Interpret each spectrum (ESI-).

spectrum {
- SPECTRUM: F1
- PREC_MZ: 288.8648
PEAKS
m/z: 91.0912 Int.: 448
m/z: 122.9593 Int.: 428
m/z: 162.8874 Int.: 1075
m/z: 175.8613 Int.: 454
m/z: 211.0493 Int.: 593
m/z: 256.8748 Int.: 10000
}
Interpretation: Reads as inorganic or metal-containing ion. RT 25.4 min. Collision energy 21.5.

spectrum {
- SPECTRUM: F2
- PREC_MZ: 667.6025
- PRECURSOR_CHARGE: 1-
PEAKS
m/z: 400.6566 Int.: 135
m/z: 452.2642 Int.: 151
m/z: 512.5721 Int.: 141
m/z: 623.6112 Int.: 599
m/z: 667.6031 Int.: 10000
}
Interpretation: Reads as inorganic or metal-containing ion. RT 25.3 min. Collision energy 21.5.

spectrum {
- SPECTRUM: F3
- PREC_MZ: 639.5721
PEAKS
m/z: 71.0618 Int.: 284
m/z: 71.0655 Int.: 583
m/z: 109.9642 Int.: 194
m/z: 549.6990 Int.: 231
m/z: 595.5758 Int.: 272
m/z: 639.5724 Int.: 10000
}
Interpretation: Reads as inorganic or metal-containing ion. A better scan would help confirm this. RT 25.3 min. Collision energy 21.5.

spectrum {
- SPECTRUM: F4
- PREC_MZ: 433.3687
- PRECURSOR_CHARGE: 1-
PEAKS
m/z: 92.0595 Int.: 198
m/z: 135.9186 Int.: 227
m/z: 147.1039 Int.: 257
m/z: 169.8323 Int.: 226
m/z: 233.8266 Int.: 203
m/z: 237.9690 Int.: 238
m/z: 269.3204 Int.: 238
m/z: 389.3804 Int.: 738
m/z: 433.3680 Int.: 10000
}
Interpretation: Composition C28H49O3-; not identified further. RT 25.2 min. Collision energy 21.5.

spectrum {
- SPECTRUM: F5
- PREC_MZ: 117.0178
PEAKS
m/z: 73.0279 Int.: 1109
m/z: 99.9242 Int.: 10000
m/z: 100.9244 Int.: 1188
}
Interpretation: Reads as inorganic or metal-containing ion. The spectrum may be mixed. RT 25.3 min. Collision energy 21.5.

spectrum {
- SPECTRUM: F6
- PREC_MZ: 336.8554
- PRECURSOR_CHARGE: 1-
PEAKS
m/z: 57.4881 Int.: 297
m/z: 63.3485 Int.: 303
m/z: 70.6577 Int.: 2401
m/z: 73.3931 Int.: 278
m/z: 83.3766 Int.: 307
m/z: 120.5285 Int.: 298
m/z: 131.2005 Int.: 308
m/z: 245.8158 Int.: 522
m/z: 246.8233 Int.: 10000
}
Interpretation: Reads as inorganic or metal-containing ion. A better scan would help confirm this. RT 25.3 min. Collision energy 21.5.

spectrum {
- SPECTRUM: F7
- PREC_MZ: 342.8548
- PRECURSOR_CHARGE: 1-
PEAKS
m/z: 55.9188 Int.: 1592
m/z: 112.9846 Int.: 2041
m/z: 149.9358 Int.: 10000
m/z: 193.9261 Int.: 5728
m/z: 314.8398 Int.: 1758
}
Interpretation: Reads as inorganic or metal-containing ion. RT 25.2 min. Collision energy 21.5.

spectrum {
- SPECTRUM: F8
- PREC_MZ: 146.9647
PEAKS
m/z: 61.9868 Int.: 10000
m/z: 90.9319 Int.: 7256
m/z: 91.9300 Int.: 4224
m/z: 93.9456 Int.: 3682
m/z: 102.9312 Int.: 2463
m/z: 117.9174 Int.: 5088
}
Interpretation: Reads as inorganic or metal-containing ion. The spectrum may be mixed. RT 25.2 min. Collision energy 21.5.

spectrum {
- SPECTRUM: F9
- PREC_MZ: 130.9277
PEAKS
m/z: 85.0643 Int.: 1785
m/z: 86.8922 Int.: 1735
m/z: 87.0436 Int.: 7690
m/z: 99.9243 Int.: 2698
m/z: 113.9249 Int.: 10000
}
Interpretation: Reads as inorganic or metal-containing ion. The spectrum may be mixed. RT 25.3 min. Collision energy 21.5.

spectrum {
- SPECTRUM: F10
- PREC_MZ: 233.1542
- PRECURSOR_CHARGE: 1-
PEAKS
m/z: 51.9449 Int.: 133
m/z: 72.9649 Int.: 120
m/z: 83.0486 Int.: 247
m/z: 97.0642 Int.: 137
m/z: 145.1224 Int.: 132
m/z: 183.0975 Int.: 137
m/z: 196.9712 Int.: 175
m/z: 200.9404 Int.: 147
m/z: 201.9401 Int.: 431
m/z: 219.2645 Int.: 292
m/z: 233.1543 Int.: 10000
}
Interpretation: Reads as inorganic or metal-containing ion. A better scan would help confirm this. RT 25.3 min. Collision energy 21.5.

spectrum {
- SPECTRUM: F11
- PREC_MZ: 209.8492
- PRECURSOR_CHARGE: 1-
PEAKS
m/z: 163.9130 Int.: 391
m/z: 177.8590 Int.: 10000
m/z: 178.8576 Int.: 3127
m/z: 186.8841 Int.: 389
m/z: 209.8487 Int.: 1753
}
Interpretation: Reads as inorganic or metal-containing ion. A better scan would help confirm this. RT 25.4 min. Collision energy 21.5.

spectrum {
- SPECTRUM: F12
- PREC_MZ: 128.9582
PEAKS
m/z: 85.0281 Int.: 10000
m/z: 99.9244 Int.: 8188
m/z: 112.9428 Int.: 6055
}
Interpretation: Reads as inorganic or metal-containing ion. A better scan would help confirm this. The spectrum may be mixed. RT 25.4 min. Collision energy 21.5.

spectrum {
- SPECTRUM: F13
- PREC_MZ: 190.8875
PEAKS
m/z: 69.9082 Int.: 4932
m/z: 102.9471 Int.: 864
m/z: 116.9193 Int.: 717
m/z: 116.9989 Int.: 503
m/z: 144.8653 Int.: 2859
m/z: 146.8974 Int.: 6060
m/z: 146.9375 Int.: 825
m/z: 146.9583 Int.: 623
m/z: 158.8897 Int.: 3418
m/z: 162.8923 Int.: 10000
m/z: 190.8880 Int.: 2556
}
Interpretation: Reads as inorganic or metal-containing ion. The spectrum may be mixed. RT 25.4 min. Collision energy 21.5.

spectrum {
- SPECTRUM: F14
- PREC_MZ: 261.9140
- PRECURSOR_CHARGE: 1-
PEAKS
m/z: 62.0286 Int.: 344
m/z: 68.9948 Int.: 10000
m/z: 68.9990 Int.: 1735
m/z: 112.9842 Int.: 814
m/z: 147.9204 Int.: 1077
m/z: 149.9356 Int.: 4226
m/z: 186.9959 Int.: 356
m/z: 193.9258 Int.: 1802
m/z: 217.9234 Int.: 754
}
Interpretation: Reads as inorganic or metal-containing ion. RT 25.3 min. Collision energy 21.5.

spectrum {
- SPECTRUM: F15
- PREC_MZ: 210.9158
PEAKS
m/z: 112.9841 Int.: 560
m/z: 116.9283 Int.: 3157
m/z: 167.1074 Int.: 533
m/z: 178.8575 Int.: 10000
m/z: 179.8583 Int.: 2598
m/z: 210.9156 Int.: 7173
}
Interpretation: Reads as inorganic or metal-containing ion. The spectrum may be mixed. RT 25.3 min. Collision energy 21.5.

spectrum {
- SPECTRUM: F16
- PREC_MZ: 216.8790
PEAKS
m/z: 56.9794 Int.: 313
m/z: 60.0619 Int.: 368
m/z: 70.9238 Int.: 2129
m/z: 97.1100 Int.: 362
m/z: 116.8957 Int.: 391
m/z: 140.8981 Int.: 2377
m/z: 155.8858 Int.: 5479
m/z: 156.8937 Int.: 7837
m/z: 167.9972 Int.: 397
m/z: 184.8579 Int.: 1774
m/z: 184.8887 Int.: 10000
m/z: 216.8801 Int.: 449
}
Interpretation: Reads as inorganic or metal-containing ion. RT 25.2 min. Collision energy 21.5.

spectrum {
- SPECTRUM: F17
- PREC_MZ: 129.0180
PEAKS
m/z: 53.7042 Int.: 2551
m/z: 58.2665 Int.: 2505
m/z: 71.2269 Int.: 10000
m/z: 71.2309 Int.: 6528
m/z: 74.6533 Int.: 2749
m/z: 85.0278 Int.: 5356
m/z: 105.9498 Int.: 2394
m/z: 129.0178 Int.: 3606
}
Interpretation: Reads as inorganic or metal-containing ion. A better scan would help confirm this. The spectrum may be mixed. RT 25.3 min. Collision energy 21.5.

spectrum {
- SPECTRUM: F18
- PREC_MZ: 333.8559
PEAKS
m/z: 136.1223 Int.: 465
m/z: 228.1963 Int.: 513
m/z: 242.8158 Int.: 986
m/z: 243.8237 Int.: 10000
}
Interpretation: Reads as inorganic or metal-containing ion. RT 25.4 min. Collision energy 21.5.

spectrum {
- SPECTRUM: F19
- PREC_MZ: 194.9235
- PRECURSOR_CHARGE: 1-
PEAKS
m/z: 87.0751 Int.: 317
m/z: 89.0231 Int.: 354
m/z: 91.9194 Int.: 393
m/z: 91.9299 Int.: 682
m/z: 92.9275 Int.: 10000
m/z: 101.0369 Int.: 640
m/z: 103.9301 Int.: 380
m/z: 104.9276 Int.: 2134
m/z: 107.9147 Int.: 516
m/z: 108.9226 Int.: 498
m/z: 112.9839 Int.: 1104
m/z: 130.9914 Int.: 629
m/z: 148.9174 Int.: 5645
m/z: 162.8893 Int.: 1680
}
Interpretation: Reads as inorganic or metal-containing ion. RT 25.3 min. Collision energy 21.5.

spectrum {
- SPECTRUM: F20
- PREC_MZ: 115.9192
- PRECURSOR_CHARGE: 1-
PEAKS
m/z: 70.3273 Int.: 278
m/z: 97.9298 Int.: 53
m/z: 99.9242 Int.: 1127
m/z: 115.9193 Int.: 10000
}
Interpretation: Reads as inorganic or metal-containing ion. A better scan would help confirm this. RT 25.4 min. Collision energy 21.5.

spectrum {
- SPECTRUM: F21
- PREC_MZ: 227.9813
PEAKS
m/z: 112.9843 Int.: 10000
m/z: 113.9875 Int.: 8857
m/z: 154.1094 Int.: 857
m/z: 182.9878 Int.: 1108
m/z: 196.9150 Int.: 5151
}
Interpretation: Reads as inorganic or metal-containing ion. RT 25.4 min. Collision energy 21.5.

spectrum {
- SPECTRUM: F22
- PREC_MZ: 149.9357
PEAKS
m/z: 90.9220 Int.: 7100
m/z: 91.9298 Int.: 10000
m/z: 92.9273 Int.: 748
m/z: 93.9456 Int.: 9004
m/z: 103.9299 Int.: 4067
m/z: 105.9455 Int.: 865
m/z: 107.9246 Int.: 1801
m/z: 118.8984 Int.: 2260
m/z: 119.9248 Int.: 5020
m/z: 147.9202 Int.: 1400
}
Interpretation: Reads as inorganic or metal-containing ion. RT 25.2 min. Collision energy 21.5.

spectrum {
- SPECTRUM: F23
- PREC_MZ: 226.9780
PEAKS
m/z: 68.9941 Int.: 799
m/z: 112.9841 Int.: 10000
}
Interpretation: Reads as inorganic or metal-containing ion. A better scan would help confirm this. RT 25.4 min. Collision energy 21.5.

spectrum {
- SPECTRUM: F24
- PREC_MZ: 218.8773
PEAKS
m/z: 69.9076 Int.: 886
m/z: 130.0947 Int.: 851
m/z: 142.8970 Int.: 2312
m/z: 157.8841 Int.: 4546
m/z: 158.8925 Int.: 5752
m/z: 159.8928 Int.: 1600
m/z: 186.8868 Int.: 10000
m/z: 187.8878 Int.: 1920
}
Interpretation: Reads as inorganic or metal-containing ion. RT 25.3 min. Collision energy 21.5.

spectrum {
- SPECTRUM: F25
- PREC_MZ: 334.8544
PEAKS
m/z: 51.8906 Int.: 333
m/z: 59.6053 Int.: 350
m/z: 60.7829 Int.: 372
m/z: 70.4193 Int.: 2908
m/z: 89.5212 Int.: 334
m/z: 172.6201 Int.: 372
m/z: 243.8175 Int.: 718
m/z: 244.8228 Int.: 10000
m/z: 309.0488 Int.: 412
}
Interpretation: Reads as inorganic or metal-containing ion. A better scan would help confirm this. RT 25.3 min. Collision energy 21.5.

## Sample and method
Sample origin: Solanum lycopersicum
Instrument: Thermo Q Exactive Plus Orbitrap
Study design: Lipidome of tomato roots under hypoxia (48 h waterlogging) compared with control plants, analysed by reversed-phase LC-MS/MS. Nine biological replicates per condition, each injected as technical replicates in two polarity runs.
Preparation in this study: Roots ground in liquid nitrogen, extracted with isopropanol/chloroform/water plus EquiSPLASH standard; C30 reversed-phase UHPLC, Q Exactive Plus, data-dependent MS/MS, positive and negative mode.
Run details: material: roots; extract: isopropanol/chloroform/methanol lipid extraction; method: C30 reversed phase, negative mode; strain: Moneymaker; treatment: hypoxia (48 h waterlogging)
Dataset: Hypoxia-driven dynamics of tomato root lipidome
